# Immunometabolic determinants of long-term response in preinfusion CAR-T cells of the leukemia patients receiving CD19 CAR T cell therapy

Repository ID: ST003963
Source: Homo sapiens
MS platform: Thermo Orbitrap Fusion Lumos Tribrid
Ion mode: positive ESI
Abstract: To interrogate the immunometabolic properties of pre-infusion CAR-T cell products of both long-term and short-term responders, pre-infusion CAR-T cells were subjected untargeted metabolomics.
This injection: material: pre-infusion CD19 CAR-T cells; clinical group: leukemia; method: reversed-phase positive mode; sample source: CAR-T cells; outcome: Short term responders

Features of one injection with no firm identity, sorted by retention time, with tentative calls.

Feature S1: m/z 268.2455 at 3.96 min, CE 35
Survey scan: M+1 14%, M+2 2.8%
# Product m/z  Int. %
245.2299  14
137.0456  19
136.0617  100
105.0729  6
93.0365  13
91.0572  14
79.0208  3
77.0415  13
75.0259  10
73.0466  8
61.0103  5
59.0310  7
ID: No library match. Formula: undetermined.

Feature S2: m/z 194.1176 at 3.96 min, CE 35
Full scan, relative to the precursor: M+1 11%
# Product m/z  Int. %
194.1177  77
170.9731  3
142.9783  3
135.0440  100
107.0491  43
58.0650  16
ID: Tentatively (4-carboxyphenyl)methyl-trimethylazanium, C[N+](C)(C)Cc1ccc(C(=O)O)cc1 (C11H16NO2, [M]+).
Possible structures for C11H16NO2 [M]+ (probability): (4-carboxyphenyl)methyl-trimethylazanium, C[N+](C)(C)Cc1ccc(C(=O)O)cc1 0.57 | (3-carboxyphenyl)methyl-trimethylazanium, C[N+](C)(C)Cc1cccc(C(=O)O)c1 0.06 | other 0.37

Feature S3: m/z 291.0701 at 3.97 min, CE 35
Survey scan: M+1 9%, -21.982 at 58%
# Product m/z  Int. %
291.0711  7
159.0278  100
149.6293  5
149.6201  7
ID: Ion formula probably C10H12N4NaO5+. This scan alone may not settle the call.
Possible structures for C10H12N4O5 [M+Na]+ (probability): Inosine, O=c1nc[nH]c2c1ncn2C1OC(CO)C(O)C1O 0.30 | other 0.70
